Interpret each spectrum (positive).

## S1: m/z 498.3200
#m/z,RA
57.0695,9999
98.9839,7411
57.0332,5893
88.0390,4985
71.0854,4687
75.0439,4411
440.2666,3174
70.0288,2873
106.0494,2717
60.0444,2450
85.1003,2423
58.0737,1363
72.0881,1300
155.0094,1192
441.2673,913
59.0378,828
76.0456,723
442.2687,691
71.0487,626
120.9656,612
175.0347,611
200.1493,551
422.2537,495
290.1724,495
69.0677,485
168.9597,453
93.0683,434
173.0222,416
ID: A weak lead: LPS O-17:0, C23H48NO8P, [M+H]+. tR 4.7 min.
Fragment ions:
57.0332: C3H5O+
57.0695: C4H9+
60.0444: C2H6NO+
70.0288: C3H4NO+
71.0487: C4H7O+
71.0854: C5H11+
75.0439: C3H7O2+
85.1003: C6H13+
88.0390: C3H6NO2+
98.9839: H4O4P+
106.0494: C3H8NO3+
155.0094: C3H8O5P+

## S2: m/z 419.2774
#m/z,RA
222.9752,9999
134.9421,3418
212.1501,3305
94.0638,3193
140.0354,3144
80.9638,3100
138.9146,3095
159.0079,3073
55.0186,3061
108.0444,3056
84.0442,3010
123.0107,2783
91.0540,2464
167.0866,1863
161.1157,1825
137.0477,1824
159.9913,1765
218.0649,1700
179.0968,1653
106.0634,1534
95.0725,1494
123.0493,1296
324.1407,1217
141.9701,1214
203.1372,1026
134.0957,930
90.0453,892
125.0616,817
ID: Fragments with one fitting formula: 134.0957 C9H12N+, 108.0444 C6H6NO+, 91.0540 C7H7+, 84.0442 C4H6NO+, 55.0186 C3H3O+. No confident formula. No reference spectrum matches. tR 4.9 min.

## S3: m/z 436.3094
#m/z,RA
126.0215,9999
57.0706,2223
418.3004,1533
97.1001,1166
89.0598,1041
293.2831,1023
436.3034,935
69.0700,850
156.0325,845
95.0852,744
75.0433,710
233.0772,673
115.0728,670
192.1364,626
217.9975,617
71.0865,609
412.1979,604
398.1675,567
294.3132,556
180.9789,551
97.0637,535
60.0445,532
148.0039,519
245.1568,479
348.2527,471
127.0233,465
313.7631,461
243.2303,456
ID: Ion formula probably C22H46NO5S+. tR 4.8 min.
Ranked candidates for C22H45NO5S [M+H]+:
CCCCCCCCCCCCCCCCCC(O)CC(=O)NCCS(=O)(=O)O (in silico) 0.13
other 0.87
Fragment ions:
57.0706: C4H9+
60.0445: C2H6NO+
69.0700: C5H9+
75.0433: C3H7O2+
95.0852: C7H11+
97.1001: C7H13+
126.0215: C2H8NO3S+
156.0325: C3H10NO4S+
243.2303: C15H31O2+
245.1568: C13H25O2S+
293.2831: C20H37O+
418.3004: C22H44NO4S+

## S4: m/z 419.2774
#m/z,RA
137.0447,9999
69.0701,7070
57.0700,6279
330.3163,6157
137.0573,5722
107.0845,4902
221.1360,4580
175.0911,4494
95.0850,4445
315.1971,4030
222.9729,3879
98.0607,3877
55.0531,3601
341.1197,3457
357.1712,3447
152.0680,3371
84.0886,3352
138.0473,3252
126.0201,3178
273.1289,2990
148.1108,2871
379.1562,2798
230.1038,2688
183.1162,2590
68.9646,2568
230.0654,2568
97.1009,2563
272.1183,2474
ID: Fragments with one fitting formula: 98.0607 C5H8NO+, 97.1009 C7H13+, 95.0850 C7H11+, 69.0701 C5H9+, 57.0700 C4H9+. No confident formula. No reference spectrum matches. tR 4.8 min.

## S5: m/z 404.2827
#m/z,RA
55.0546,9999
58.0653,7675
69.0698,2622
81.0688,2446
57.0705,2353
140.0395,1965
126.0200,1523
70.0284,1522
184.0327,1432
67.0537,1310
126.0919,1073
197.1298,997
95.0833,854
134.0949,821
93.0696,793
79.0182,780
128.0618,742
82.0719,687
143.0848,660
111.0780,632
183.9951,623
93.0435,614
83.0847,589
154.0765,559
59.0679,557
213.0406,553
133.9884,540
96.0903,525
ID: Ion formula probably C21H42NO4S+. tR 4.8 min.
Fragment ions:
55.0546: C4H7+
57.0705: C4H9+
58.0653: C3H8N+
67.0537: C5H7+
69.0698: C5H9+
70.0284: C3H4NO+
79.0182: C5H3O+
83.0847: C6H11+
93.0696: C7H9+
126.0919: C7H12NO+
143.0848: C11H11+

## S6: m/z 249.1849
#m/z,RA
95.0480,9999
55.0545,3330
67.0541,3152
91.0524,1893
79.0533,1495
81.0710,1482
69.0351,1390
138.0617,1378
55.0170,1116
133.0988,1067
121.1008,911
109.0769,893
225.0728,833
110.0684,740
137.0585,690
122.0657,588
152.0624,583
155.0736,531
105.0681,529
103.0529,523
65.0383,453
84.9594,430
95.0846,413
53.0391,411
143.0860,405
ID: Ion formula probably C16H25O2+. tR 4.8 min.

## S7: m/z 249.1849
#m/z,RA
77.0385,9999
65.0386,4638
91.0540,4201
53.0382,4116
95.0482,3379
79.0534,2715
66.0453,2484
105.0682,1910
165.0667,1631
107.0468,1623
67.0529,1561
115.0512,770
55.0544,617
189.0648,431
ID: Ion C16H25O2+, likely [M+H]+ of C16H24O2; structure open. tR 4.8 min.
Fragment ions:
53.0382: C4H5+
55.0544: C4H7+
65.0386: C5H5+
77.0385: C6H5+
79.0534: C6H7+
91.0540: C7H7+
95.0482: C6H7O+

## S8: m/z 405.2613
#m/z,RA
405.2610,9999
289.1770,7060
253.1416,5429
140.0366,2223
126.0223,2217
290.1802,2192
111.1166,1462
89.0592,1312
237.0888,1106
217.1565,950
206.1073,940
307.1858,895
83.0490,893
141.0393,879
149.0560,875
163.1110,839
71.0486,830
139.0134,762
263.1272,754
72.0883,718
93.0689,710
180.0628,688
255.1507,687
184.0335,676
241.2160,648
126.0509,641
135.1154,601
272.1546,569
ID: Ion formula probably C22H38NaO5+. tR 5.0 min.
Ranked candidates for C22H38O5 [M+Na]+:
misoprostol, CCCCC(C)(O)CC=CC1C(O)CC(=O)C1CCCCCCC(=O)OC 0.32
other 0.68
Fragment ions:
71.0486: C4H7O+
83.0490: C5H7O+
93.0689: C7H9+
111.1166: C8H15+
163.1110: C11H15O+
217.1565: C13H22NaO+
241.2160: C15H29O2+
253.1416: C12H22NaO4+
289.1770: C16H26NaO3+
405.2610: C22H38NaO5+ (precursor)

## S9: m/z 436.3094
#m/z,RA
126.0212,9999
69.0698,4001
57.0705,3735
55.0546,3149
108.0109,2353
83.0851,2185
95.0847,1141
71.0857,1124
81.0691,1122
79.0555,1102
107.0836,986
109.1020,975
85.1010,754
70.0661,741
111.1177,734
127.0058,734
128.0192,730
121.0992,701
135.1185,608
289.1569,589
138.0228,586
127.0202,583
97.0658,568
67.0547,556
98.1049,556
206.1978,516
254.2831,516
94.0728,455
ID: Ion formula probably C22H46NO5S+. tR 4.8 min.
Ranked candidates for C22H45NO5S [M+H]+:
CCCCCCCCCCCCCCCCCC(O)CC(=O)NCCS(=O)(=O)O (in silico) 0.11
other 0.89
Fragment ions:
55.0546: C4H7+
57.0705: C4H9+
67.0547: C5H7+
69.0698: C5H9+
71.0857: C5H11+
81.0691: C6H9+
83.0851: C6H11+
85.1010: C6H13+
95.0847: C7H11+
108.0109: C2H6NO2S+
109.1020: C8H13+
111.1177: C8H15+
126.0212: C2H8NO3S+
127.0058: C2H7O4S+
127.0202: C6H7OS+
138.0228: C3H8NO3S+
254.2831: C17H36N+

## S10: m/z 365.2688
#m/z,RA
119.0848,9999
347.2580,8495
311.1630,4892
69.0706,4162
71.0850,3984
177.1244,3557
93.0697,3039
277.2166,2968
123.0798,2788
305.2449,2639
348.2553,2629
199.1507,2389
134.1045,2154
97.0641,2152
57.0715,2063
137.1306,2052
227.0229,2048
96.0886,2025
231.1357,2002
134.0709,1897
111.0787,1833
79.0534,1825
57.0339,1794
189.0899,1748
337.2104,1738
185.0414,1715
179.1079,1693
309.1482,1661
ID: Ion formula C22H37O4+; adduct and structure open. tR 4.7 min.

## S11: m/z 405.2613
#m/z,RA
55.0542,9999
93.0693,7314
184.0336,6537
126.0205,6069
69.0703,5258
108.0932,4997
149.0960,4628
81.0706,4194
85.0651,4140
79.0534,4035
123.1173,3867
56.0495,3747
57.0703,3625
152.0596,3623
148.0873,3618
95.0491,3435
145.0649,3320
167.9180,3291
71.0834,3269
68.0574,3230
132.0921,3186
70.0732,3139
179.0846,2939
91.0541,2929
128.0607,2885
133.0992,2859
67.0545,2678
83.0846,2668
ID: Ion formula probably C22H38NaO5+. tR 5.0 min.
Ranked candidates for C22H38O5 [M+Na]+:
Unoprostone, CCCCCCCC(=O)CCC1C(O)CC(O)C1CC=CCCCC(=O)O 0.09
6-O-Acetyl hygrophorone B14, CCCCCCCCCCCCCCC(OC(C)=O)C1(O)C(=O)C=CC1O 0.03
other 0.88
Fragment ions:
55.0542: C4H7+
57.0703: C4H9+
67.0545: C5H7+
69.0703: C5H9+
79.0534: C6H7+
81.0706: C6H9+
83.0846: C6H11+
85.0651: C5H9O+
91.0541: C7H7+
93.0693: C7H9+
95.0491: C6H7O+
123.1173: C9H15+
145.0649: C10H9O+
148.0873: C10H12O+•
149.0960: C10H13O+
179.0846: C14H11+

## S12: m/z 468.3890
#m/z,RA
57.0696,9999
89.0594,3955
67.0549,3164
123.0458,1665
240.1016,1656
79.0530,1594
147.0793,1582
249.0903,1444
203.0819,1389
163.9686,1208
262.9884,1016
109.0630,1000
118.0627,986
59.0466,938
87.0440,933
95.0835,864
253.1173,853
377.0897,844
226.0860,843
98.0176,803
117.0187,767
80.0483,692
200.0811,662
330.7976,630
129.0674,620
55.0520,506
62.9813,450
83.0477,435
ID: [M+NH4]+ of C24H50O7; a weak lead is Hexaethylene glycol monododecyl ether, CCCCCCCCCCCCOCCOCCOCCOCCOCCOCCO or something close to it. A better scan would help confirm this. tR 4.8 min.
Ranked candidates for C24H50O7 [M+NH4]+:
Hexaethylene glycol monododecyl ether, CCCCCCCCCCCCOCCOCCOCCOCCOCCOCCO 0.52
other 0.48
Fragment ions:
57.0696: C4H9+
67.0549: C5H7+
87.0440: C4H7O2+
117.0187: C4H5O4+

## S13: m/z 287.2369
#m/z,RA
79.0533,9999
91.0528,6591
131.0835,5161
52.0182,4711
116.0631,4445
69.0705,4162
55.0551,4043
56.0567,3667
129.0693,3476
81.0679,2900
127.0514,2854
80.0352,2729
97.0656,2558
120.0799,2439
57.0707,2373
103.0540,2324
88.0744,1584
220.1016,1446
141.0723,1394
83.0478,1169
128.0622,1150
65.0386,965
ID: Fragments with one fitting formula: 129.0693 C10H9+, 103.0540 C8H7+, 97.0656 C6H9O+, 79.0533 C6H7+, 69.0705 C5H9+, 65.0386 C5H5+, 57.0707 C4H9+, 52.0182 C3H2N+. No confident formula. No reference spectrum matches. tR 4.9 min.

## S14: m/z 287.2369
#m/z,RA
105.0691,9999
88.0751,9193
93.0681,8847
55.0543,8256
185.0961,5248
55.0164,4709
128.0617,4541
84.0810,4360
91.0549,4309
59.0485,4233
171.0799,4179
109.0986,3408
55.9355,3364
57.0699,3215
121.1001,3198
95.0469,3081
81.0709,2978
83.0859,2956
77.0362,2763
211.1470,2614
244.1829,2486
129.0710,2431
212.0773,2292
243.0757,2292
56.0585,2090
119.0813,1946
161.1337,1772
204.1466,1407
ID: Fragments with one fitting formula: 105.0691 C8H9+, 91.0549 C7H7+, 84.0810 C5H10N+, 83.0859 C6H11+, 59.0485 C3H7O+, 57.0699 C4H9+, 55.0543 C4H7+. No confident formula. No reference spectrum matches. tR 4.9 min.

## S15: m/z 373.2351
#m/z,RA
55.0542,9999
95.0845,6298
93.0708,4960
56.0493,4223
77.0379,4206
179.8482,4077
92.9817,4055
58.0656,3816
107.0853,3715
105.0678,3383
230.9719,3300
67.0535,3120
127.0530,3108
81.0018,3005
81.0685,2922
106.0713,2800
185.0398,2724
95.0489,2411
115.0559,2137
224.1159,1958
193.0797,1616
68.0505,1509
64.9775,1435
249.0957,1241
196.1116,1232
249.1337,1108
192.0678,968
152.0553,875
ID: Ion formula probably C21H34NaO4+. tR 4.8 min.

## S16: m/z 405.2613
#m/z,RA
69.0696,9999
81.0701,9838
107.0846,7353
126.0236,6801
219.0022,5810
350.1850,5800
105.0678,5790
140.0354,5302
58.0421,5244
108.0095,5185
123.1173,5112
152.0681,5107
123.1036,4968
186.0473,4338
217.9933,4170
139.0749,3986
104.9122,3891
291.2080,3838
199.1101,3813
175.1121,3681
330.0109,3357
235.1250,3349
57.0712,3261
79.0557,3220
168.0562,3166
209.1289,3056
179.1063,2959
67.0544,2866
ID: Ion formula probably C22H38NaO5+. A better scan would help confirm this. tR 5.0 min.

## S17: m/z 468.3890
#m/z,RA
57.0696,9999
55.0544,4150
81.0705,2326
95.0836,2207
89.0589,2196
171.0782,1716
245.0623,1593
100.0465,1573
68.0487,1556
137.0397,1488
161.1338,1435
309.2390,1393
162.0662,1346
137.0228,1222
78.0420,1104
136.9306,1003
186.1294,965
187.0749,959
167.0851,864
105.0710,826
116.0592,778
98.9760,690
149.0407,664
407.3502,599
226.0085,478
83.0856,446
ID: [M+NH4]+ of C24H50O7; a weak lead is Hexaethylene glycol monododecyl ether, CCCCCCCCCCCCOCCOCCOCCOCCOCCOCCO or something close to it. Class: Organooxygen compounds. A better scan would help confirm this. tR 5.0 min.
Ranked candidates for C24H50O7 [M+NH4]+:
Hexaethylene glycol monododecyl ether, CCCCCCCCCCCCOCCOCCOCCOCCOCCOCCO 0.50
other 0.50
Fragment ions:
55.0544: C4H7+
57.0696: C4H9+
81.0705: C6H9+
83.0856: C6H11+

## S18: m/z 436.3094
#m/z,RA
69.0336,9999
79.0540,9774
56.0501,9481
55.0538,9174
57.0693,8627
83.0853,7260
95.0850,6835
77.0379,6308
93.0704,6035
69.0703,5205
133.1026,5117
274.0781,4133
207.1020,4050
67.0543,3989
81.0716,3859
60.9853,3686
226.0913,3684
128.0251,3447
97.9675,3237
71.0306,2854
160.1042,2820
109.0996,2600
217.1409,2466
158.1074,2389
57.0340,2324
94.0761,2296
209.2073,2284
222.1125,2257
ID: Fragments with one fitting formula: 95.0850 C7H11+, 93.0704 C7H9+, 83.0853 C6H11+, 79.0540 C6H7+, 77.0379 C6H5+, 69.0703 C5H9+, 69.0336 C4H5O+, 67.0543 C5H7+, 57.0693 C4H9+, 57.0340 C3H5O+, 56.0501 C3H6N+, 55.0538 C4H7+. Formula candidates: C22H46NO5S+, score 0.40. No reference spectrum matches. tR 4.8 min.

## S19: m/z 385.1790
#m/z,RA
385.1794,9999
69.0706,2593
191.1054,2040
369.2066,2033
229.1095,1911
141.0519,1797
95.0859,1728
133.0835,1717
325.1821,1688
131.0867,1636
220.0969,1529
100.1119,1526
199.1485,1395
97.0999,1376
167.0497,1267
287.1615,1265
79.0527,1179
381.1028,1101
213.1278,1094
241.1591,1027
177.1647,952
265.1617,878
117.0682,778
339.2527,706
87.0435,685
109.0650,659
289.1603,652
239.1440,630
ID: Fragments with one fitting formula: 109.0650 C7H9O+, 100.1119 C6H14N+, 95.0859 C7H11+, 87.0435 C4H7O2+, 69.0706 C5H9+. No confident formula. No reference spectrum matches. tR 4.9 min.

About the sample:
Species: Tunicata
Instrument: 6545 Q-TOF LC/MS
Preparation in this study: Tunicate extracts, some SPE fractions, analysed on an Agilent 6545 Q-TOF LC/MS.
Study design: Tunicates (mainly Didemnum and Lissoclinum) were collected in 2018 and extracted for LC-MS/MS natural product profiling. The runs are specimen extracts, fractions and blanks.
Material: tunicate
Method: Agilent 6545 Q-TOF LC/MS
Data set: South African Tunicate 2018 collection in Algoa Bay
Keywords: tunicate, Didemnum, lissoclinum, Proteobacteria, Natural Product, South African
